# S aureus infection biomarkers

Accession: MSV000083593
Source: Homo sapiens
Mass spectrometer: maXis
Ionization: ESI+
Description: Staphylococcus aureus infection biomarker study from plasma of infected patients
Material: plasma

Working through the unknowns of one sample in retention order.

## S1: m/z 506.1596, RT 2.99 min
120.0797 = 14.1 <C8H10N+>, 136.0770 = 6.1, 149.0718 = 28.8, 150.0873 = 14.4, 151.0736 = 7.3, 151.0974 = 13.6 <C9H13NO+•>,
168.0994 = 16.1, 182.0622 = 73.7 <C9H12NOS+>, 183.0663 = 6.3, 297.1460 = 32.7, 298.1569 = 7.0, 330.1266 = 100.0,
331.1280 = 33.6, 332.1229 = 14.7 <C16H18N3O5+>
ID: Ion C23H28N3O8S+, likely [M+H]+ of C23H27N3O8S; structure open. Likely class: Benzimidazoles.

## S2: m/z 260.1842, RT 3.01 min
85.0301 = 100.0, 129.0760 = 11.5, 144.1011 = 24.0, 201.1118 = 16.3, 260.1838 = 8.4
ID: The ion is C13H26NO4+. Some main peaks are unassigned, so the spectrum may be mixed.

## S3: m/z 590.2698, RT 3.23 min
265.1539 = 28.1 <C14H21N2O3+>, 266.1576 = 4.3, 414.2375 = 100.0, 415.2408 = 27.7
ID: Tentatively Cc1cccc(C)c1NC(=O)CN1CCN(CC(O)COc2ccccc2OC2OC(C(=O)O)C(O)C(O)C2O)CC1 or a related isomer (C29H39N3O10, [M+H]+).
Ranked candidates for C29H39N3O10 [M+H]+: Cc1cccc(C)c1NC(=O)CN1CCN(CC(O)COc2ccccc2OC2OC(C(=O)O)C(O)C(O)C2O)CC1: 0.61; Cc1cccc(C)c1NC(=O)CN1CCN(CC(COc2ccccc2O)OC2OC(C(=O)O)C(O)C(O)C2O)CC1 (in silico): 0.03; not listed: 0.36

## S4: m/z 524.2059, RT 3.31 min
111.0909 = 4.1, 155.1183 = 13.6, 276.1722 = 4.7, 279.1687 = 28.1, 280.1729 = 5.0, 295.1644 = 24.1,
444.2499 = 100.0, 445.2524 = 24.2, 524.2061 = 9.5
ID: The ion is C24H34N3O8S+.

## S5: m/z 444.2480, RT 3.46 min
97.0755 = 18.0 <C5H9N2+>, 98.0834 = 22.3, 111.0907 = 11.0 <C6H11N2+>, 113.1061 = 17.0 <C6H13N2+>, 155.1176 = 32.0 <C8H15N2O+>, 179.0698 = 9.7 <C10H11O3+>,
263.1383 = 65.5 <C14H19N2O3+>, 264.1449 = 40.4 <C14H20N2O3+•>, 277.1556 = 22.3, 279.1700 = 100.0 <C15H23N2O3+>, 280.1721 = 15.4, 426.2367 = 41.8 <C24H32N3O4+>,
427.2436 = 11.0 <C24H33N3O4+•>, 444.2452 = 35.1 <precursor>
ID: Ion C24H34N3O5+, likely [M+H]+ of C24H33N3O5; structure open. Likely class: Phenol ethers.
Ranked candidates for C24H33N3O5 [M+H]+: COc1ccccc1OCC(O)CN1CCN(CC(=O)Nc2c(C)cccc2CO)CC1: 0.48; COc1ccccc1OCC(O)CN1CCN(CC(=O)Nc2c(C)ccc(O)c2C)CC1: 0.03; not listed: 0.49

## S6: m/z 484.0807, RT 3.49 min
125.0158 = 12.9, 140.0267 = 17.9, 141.0141 = 26.4, 152.0258 = 100.0 <C8H7ClN+>, 153.0276 = 12.4, 154.0233 = 18.8,
169.0042 = 22.5 <C8H6ClO2+>, 170.0350 = 15.2 <C8H9ClNO+>, 198.0323 = 54.0, 200.0304 = 12.5 <C5H11ClNO5+>, 328.0548 = 11.4, 356.0490 = 43.3,
374.0635 = 26.0, 484.0787 = 11.2 <precursor>
ID: [M+H]+ of C21H22ClNO8S; probably O=C(O)C1OC(OC(=O)C(c2ccccc2Cl)N2CCc3sccc3C2)C(O)C(O)C1O or a near isomer. Likely class: Organooxygen compounds.
Ranked candidates for C21H22ClNO8S [M+H]+: O=C(O)C1OC(OC(=O)C(c2ccccc2Cl)N2CCc3sccc3C2)C(O)C(O)C1O: 0.73; not listed: 0.27

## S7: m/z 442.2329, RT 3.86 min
100.0751 = 4.7 <C5H10NO+>, 110.0666 = 4.7, 111.0909 = 4.7 <C6H11N2+>, 141.1009 = 10.1 <C7H13N2O+>, 205.1362 = 4.0, 208.0998 = 4.3,
222.1141 = 5.5, 224.1278 = 7.4 <C12H18NO3+>, 265.1548 = 100.0 <C17H19N3+•>, 266.1559 = 17.3, 277.1564 = 42.8 <C20H21O+>, 278.1581 = 5.2,
293.1472 = 4.9 <C15H21N2O4+>, 321.1421 = 6.3 <C16H21N2O5+>
ID: Best ion formula, uncertain: C24H32N3O5+.
Ranked candidates for C24H31N3O5 [M+H]+: COc1ccccc1OCC(O)CN1C=CN(CC(=O)Nc2c(C)cccc2CO)CC1 (in silico): 0.09; Phebestin, CC(C)C(NC(=O)C(O)C(N)Cc1ccccc1)C(=O)NC(Cc1ccccc1)C(=O)O: 0.07; not listed: 0.84

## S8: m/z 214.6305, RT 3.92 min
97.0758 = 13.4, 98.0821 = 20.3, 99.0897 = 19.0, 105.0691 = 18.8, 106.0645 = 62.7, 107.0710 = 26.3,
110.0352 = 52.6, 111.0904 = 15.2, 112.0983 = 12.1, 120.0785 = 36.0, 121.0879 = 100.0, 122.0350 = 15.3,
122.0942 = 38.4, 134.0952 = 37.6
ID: Unassigned.
